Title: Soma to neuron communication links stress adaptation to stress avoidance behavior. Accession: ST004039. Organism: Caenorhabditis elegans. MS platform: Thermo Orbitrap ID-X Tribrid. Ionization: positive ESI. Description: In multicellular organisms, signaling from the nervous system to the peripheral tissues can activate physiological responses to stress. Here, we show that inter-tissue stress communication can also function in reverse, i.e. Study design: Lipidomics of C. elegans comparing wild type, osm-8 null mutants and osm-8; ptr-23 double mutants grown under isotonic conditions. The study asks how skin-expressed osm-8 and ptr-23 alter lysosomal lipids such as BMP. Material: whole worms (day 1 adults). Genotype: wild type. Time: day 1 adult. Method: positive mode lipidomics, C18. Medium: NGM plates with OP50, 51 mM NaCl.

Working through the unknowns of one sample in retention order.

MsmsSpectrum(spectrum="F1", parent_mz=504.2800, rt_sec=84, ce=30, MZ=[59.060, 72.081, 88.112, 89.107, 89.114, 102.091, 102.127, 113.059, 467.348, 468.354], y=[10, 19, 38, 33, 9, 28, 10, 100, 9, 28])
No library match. No confident formula. By mass alone: 113.059 C6H9O2+, 102.127 C6H16N+, 102.091 C5H12NO+, 89.107 C4H13N2+, 88.112 C5H14N+, 72.081 C4H10N+, 59.060 C2H7N2+. The spectrum may be mixed.

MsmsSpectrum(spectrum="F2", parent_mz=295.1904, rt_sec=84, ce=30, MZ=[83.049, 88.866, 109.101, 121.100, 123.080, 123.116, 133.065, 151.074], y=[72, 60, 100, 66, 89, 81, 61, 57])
Ion formula probably C17H27O4+. (p = 0.65) The spectrum may be mixed.
Peak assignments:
83.049 C5H7O+
109.101 C8H13+
121.100 C9H13+
123.080 C8H11O+
123.116 C9H15+
133.065 C9H9O+

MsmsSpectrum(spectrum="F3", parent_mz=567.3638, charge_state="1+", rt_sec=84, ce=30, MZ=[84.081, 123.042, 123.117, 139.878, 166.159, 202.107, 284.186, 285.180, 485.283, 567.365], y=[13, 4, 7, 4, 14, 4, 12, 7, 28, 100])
Ion formula probably C30H51N2O8+. This scan alone may not settle the call. (p = 0.73).
Peak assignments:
84.081 C5H10N+
123.117 C9H15+
166.159 C11H20N+
202.107 C9H16NO4+
284.186 C15H26NO4+
285.180 C14H25N2O4+
567.365 C30H51N2O8+ precursor

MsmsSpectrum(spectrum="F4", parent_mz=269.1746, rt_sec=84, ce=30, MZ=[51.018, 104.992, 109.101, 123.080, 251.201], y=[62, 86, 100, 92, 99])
Ion formula probably C15H25O4+. The spectrum may be mixed.

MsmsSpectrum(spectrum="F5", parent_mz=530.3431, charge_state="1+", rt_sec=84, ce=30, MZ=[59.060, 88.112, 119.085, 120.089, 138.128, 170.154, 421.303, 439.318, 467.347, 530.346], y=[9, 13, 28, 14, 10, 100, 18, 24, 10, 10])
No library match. No confident formula. By mass alone: 170.154 C10H20NO+, 119.085 C9H11+, 88.112 C5H14N+, 59.060 C2H7N2+.

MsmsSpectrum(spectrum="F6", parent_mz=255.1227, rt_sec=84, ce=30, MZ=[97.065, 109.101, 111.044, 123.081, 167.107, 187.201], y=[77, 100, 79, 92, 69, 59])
Ion formula probably C13H19O5+. This scan alone may not settle the call. (p = 0.74) The spectrum may be mixed.
Peak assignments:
97.065 C6H9O+
109.101 C8H13+
111.044 C6H7O2+
123.081 C8H11O+
167.107 C10H15O2+ (C3H4O3 lost)

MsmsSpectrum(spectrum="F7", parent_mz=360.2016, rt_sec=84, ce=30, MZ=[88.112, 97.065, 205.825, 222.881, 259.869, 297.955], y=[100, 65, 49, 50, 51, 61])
Ion formula probably C17H30NO7+. This scan alone may not settle the call. Some main peaks are unassigned, so the spectrum may be mixed. The spectrum may be mixed.

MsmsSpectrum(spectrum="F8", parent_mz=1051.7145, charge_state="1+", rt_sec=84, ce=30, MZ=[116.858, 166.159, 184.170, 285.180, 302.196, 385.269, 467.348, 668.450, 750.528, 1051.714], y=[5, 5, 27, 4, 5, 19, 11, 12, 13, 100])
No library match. No confident formula. By mass alone: 166.159 C11H20N+.
